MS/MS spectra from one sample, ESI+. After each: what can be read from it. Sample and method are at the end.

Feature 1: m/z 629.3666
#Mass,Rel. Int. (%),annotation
127.085,23,C6H11N2O+
155.081,49,C7H11N2O2+
183.148,85,C10H19N2O+
211.144,81,C11H19N2O2+
217.134,14,C13H17N2O+
229.154,14,C11H21N2O3+
231.168,14,C11H23N2O3+
245.127,15,C14H17N2O2+
284.138,22,C16H18N3O2+
302.150,15,
328.223,100,
329.225,16,
399.201,16,C21H27N4O4+
629.365,13,C32H49N6O7+ precursor
[M+H]+ of C32H48N6O7; a weak lead is CCC(C)C(NC(=O)C1CCCN1C(=O)C(Cc1ccccc1)NC(=O)C1CCCN1C(=O)CN)C(=O)NC(C(=O)O)C(C)C or something close to it. Class: Polypeptides. Confidence 0.52. RT 4.7 min.
Structure candidates for C32H48N6O7 [M+H]+, most likely first: CCC(C)C(NC(=O)C1CCCN1C(=O)C(Cc1ccccc1)NC(=O)C1CCCN1C(=O)CN)C(=O)NC(C(=O)O)C(C)C 42% | CC(C)CC(NC(=O)C1CCCN1C(=O)C(Cc1ccccc1)NC(=O)C1CCCN1C(=O)CN)C(=O)NC(C(=O)O)C(C)C (in silico) 7% | not listed 51%

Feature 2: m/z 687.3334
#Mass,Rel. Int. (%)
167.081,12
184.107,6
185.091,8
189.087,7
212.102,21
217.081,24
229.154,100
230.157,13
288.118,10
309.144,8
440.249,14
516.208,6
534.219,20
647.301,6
Unknown. RT 4.7 min.

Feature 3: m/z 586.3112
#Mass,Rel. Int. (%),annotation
136.074,50,
155.081,49,C7H11N2O2+
183.148,62,C10H19N2O+
197.128,48,C10H17N2O2+
204.096,35,C7H14N3O4+
212.102,62,C9H14N3O3+
217.134,45,C13H17N2O+
225.124,31,C11H17N2O3+
230.113,30,C9H16N3O4+
235.142,41,C13H19N2O2+
284.123,43,C12H18N3O5+
301.149,91,
337.222,100,
365.217,61,
Tentative composition C26H44N5O10+. The call may need more than this one scan. Confidence 0.53. RT 4.7 min.

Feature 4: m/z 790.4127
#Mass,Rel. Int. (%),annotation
120.080,8,C8H10N+
155.081,12,C7H11N2O2+
217.133,8,C13H17N2O+
229.154,64,C11H21N2O3+
230.158,8,
233.128,16,C13H17N2O2+
245.128,11,C14H17N2O2+
261.123,21,C14H17N2O3+
286.176,22,
383.229,100,
384.232,17,
408.190,8,
530.296,13,
790.413,97,C41H56N7O9+ precursor
Likely CCC(C)C(NC(=O)C1CCCN1C(=O)CNC(=O)C1CCCN1C(=O)C(Cc1ccccc1)NC(=O)C1CCCN1C(=O)C(N)Cc1ccc(O)cc1)C(=O)O or a close isomer (C41H55N7O9, [M+H]+). Confidence 0.72. RT 4.8 min.
Structure candidates for C41H55N7O9 [M+H]+, most likely first: CCC(C)C(NC(=O)C1CCCN1C(=O)CNC(=O)C1CCCN1C(=O)C(Cc1ccccc1)NC(=O)C1CCCN1C(=O)C(N)Cc1ccc(O)cc1)C(=O)O 72% | not listed 28%

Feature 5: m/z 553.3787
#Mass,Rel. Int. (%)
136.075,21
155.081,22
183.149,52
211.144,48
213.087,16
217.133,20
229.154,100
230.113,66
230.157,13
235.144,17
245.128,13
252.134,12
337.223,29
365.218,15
Ion C28H50N5O6+, likely [M+H]+ of C28H49N5O6; structure open. The selected precursor is its M+1 isotope peak. Confidence 0.83. RT 4.8 min.

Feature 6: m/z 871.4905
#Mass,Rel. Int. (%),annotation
169.096,6,C8H13N2O2+
213.159,9,C11H21N2O2+
217.134,15,C13H17N2O+
227.102,18,
245.129,14,
316.166,9,
344.181,100,
345.184,14,
491.251,8,
528.316,14,
588.301,58,
589.305,19,
659.339,18,
871.491,34,C43H67N8O11+ precursor
Ion C43H67N8O11+, likely [M+H]+ of C43H66N8O11; structure open. Confidence 0.76. RT 4.8 min.

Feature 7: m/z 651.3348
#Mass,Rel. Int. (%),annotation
167.080,9,C8H11N2O2+
169.133,4,C9H17N2O+
183.149,5,C10H19N2O+
184.109,12,
195.076,6,C9H11N2O3+
212.102,42,C9H14N3O3+
213.104,5,
229.155,100,C11H21N2O3+
230.113,9,C9H16N3O4+
230.158,15,
264.136,5,C18H18NO+
309.145,14,
343.193,5,
440.246,19,
Ion C30H47N6O10+, likely [M+H]+ of C30H46N6O10; structure open. This scan alone may not settle the call. Confidence 0.88. RT 4.8 min.

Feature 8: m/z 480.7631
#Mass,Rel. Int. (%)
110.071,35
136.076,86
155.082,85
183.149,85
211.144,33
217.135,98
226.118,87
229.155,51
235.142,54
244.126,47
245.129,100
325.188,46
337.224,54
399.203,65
By mass alone: 136.076 C8H10NO+. RT 4.8 min.

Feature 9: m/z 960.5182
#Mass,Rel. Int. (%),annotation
217.133,6,C13H17N2O+
245.128,8,C14H17N2O2+
263.141,6,C19H19O+
300.192,6,
337.222,5,
357.214,5,
360.191,6,
365.219,12,
454.266,100,
455.269,25,
553.329,5,
698.387,32,
699.389,13,
960.517,47,C49H70N9O11+ precursor
Ion C49H70N9O11+, likely [M+H]+ of C49H69N9O11; structure open. Confidence 0.87. RT 4.8 min.

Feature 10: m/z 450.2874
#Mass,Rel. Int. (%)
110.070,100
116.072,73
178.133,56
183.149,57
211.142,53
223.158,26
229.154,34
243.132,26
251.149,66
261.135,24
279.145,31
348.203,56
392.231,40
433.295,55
Not annotated. RT 4.9 min.

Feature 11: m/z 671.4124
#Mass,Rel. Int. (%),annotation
120.078,5,
171.148,4,C9H19N2O+
195.112,5,C10H15N2O2+
217.133,11,C13H17N2O+
229.155,6,C11H21N2O3+
245.128,13,C14H17N2O2+
279.171,9,
342.182,6,
360.190,8,C19H26N3O4+
376.223,19,
377.225,5,
473.275,100,C25H37N4O5+ (loss of C10H18N2O2)
474.279,27,
475.281,5,
[M+H]+ of C35H54N6O7; a weak lead is CC(C)CC(NC(=O)C(Cc1ccccc1)NC(=O)C1CCCN1C(=O)C1CCCN1C(=O)C(NC(=O)C(N)C(C)C)C(C)C)C(=O)O or something close to it. Confidence 0.58. RT 4.9 min.
Structure candidates for C35H54N6O7 [M+H]+, most likely first: CC(C)CC(NC(=O)C(Cc1ccccc1)NC(=O)C1CCCN1C(=O)C1CCCN1C(=O)C(NC(=O)C(N)C(C)C)C(C)C)C(=O)O 58% | CCC(C)C(NC(=O)C(Cc1ccccc1)NC(=O)C1CCCN1C(=O)C1CCCN1C(=O)C(NC(=O)C(N)C(C)C)C(C)C)C(=O)O (in silico) 5% | not listed 37%

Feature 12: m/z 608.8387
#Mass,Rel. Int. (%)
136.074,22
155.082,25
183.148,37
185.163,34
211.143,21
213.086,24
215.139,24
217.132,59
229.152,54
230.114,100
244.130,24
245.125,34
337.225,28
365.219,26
No confident match or formula. RT 4.9 min.

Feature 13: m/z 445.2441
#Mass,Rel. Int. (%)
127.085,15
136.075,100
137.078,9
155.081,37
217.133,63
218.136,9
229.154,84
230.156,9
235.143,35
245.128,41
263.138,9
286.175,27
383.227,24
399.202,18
Candidate ion formulas, none certain: C23H33N4O5+ (97% of fragment height). Losses from the precursor: C2H6O to 399.202. RT 4.9 min.

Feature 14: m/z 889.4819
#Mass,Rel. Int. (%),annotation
217.133,9,C13H17N2O+
229.154,25,C11H21N2O3+
235.145,4,
245.128,10,C14H17N2O2+
263.139,8,C14H19N2O3+
286.176,10,
360.191,7,
383.228,100,
384.232,20,
399.202,6,
530.297,4,
627.350,38,
628.352,13,
889.480,31,C46H65N8O10+ precursor
[M+H]+ of C46H64N8O10; a weak lead is CCC(C)C(NC(=O)C1CCCN1C(=O)CNC(=O)C1CCCN1C(=O)C(Cc1ccccc1)NC(=O)C1CCCN1C(=O)C(Cc1ccc(O)cc1)NC(=O)C(N)C(C)C)C(=O)O or something close to it. Confidence 0.51. RT 4.9 min.
Structure candidates for C46H64N8O10 [M+H]+, most likely first: CCC(C)C(NC(=O)C1CCCN1C(=O)CNC(=O)C1CCCN1C(=O)C(Cc1ccccc1)NC(=O)C1CCCN1C(=O)C(Cc1ccc(O)cc1)NC(=O)C(N)C(C)C)C(=O)O 38% | not listed 62%

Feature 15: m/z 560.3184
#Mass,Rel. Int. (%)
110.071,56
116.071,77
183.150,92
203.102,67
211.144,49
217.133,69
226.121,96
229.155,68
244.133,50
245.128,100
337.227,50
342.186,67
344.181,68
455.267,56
By mass alone: 116.071 C5H10NO2+. RT 4.9 min.

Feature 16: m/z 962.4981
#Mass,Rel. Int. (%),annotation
217.134,17,C13H17N2O+
227.103,30,
245.129,16,
268.165,15,
326.170,56,
471.225,18,
473.239,17,
548.271,100,
549.274,30,
570.292,28,
740.397,25,
792.393,72,
793.397,34,
962.499,82,C48H68N9O12+ precursor
Ion C48H68N9O12+, likely [M+H]+ of C48H67N9O12; structure open. Confidence 0.85. RT 5.0 min.
Structure candidates for C48H67N9O12 [M+H]+, most likely first: CC(NC(=O)C(N)C(C)C)C(=O)N1CCCC1C(=O)NC(Cc1ccccc1)C(=O)N1CCCC1C(=O)NC(CCC(=O)O)C(=O)NC(C(=O)NC(Cc1ccccc1)C(=O)NCC(=O)O)C(C)C (in silico) 14% | not listed 86%

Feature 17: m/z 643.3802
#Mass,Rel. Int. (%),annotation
127.086,22,C6H11N2O+
155.081,56,C7H11N2O2+
183.148,74,C10H19N2O+
211.144,85,C11H19N2O2+
217.135,21,
229.153,34,C11H21N2O3+
230.112,21,C9H16N3O4+
244.129,40,
245.130,21,C19H17+
245.186,15,C12H25N2O3+
284.139,18,
342.238,100,
343.241,16,
399.205,20,
[M+H]+ of C33H50N6O7; a weak lead is CCC(C)C(NC(=O)C1CCCN1C(=O)C(Cc1ccccc1)NC(=O)C1CCCN1C(=O)CN)C(=O)NC(CC(C)C)C(=O)O or something close to it. Confidence 0.50. RT 5.0 min.
Structure candidates for C33H50N6O7 [M+H]+, most likely first: CCC(C)C(NC(=O)C1CCCN1C(=O)C(Cc1ccccc1)NC(=O)C1CCCN1C(=O)CN)C(=O)NC(CC(C)C)C(=O)O 10% | CCC(C)C(NC(=O)C(NC(=O)C1CCCN1C(=O)C(Cc1ccccc1)NC(=O)C1CCCN1C(=O)CN)C(C)CC)C(=O)O 8% | not listed 82%

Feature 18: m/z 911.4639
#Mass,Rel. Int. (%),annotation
211.143,1,C11H19N2O2+
215.140,2,
217.119,2,
229.154,1,
230.111,1,
244.129,1,
245.124,1,
344.185,1,
405.209,1,
428.207,1,
798.379,5,
799.387,2,
800.402,1,
911.464,100,C46H64N8NaO10+ precursor
Ion C46H64N8NaO10+, likely [M+Na]+ of C46H64N8O10; structure open. This ion alone may not settle the call. Confidence 0.86. RT 5.0 min.

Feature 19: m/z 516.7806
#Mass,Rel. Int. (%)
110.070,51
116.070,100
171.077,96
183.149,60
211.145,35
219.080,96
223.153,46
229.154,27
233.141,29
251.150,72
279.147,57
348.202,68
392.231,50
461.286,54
By mass alone: 116.070 C5H10NO2+. RT 5.1 min.

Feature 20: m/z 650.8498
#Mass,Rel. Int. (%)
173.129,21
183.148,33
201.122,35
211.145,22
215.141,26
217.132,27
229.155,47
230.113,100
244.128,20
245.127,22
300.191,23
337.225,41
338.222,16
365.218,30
Unknown. RT 5.1 min.

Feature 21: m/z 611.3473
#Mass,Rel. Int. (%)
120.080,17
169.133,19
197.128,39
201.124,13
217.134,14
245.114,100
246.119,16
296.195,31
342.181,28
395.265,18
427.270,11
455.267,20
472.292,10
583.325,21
By mass alone: 120.080 C8H10N+. RT 5.2 min.

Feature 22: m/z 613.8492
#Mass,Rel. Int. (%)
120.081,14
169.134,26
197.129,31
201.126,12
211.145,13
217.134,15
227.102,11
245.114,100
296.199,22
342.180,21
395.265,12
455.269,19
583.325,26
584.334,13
By mass alone: 169.134 C9H17N2O+, 120.081 C8H10N+. RT 5.2 min.

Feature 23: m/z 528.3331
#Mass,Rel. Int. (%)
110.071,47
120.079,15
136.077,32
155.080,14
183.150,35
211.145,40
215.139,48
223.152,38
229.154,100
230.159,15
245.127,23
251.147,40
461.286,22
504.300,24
Not annotated. RT 5.2 min.

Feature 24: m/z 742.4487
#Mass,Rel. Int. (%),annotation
155.081,38,C7H11N2O2+
183.149,89,C10H19N2O+
211.143,94,C11H19N2O2+
230.113,27,
231.170,30,C11H23N2O3+
302.149,27,C16H20N3O3+
324.227,42,C17H30N3O3+
399.203,30,
441.305,100,
442.308,30,
484.294,31,
512.285,35,
625.369,45,
742.442,49,C38H60N7O8+ precursor
[M+H]+ of C38H59N7O8; a weak lead is CCC(C)C(NC(=O)C(NC(=O)C1CCCN1C(=O)C(Cc1ccccc1)NC(=O)C1CCCN1C(=O)CN)C(C)CC)C(=O)NC(C(=O)O)C(C)C or something close to it. This scan alone may not settle the call. Confidence 0.52. RT 5.2 min.
Structure candidates for C38H59N7O8 [M+H]+, most likely first: CCC(C)C(NC(=O)C(NC(=O)C1CCCN1C(=O)C(Cc1ccccc1)NC(=O)C1CCCN1C(=O)CN)C(C)CC)C(=O)NC(C(=O)O)C(C)C 38% | CCC(C)C(NC(=O)C1CCCN1C(=O)C(Cc1ccccc1)NC(=O)C1CCCN1C(=O)CN)C(=O)NC(CC(C)C)C(=O)NC(C(=O)O)C(C)C 11% | not listed 51%

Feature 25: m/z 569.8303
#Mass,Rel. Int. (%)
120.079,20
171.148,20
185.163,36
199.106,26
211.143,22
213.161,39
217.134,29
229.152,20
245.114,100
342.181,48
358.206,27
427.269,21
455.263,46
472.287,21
No annotation. RT 5.2 min.

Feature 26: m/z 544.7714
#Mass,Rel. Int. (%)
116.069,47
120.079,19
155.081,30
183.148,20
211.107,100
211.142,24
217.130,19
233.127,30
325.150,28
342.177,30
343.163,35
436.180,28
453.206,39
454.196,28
By mass alone: 116.069 C5H10NO2+. RT 5.2 min.

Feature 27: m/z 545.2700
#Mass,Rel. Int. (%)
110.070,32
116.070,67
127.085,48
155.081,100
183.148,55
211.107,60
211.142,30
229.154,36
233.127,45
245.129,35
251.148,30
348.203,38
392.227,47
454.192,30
By mass alone: 116.070 C5H10NO2+. RT 5.3 min.

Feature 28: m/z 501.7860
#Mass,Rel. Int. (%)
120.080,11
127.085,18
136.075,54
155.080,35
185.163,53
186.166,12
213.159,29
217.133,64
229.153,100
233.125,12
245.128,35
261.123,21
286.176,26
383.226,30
By mass alone: 120.080 C8H10N+. RT 5.3 min.

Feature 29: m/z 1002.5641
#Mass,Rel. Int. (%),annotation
217.132,7,C13H17N2O+
229.154,24,C11H21N2O3+
245.127,8,C14H17N2O2+
286.175,9,
376.221,8,
383.228,100,
384.231,26,
408.188,7,
620.343,7,
627.349,53,
628.350,16,
790.410,15,
791.415,7,
1002.563,47,C52H76N9O11+ precursor
Ion C52H76N9O11+, likely [M+H]+ of C52H75N9O11; structure open. Confidence 0.88. RT 5.3 min.

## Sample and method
Organism or sample type: Staphylococcus aureus
Instrument: impact
Sample: time: 0.5 h; strain: LAC; method: positive polarity, MS2; medium: CA-MHB
Data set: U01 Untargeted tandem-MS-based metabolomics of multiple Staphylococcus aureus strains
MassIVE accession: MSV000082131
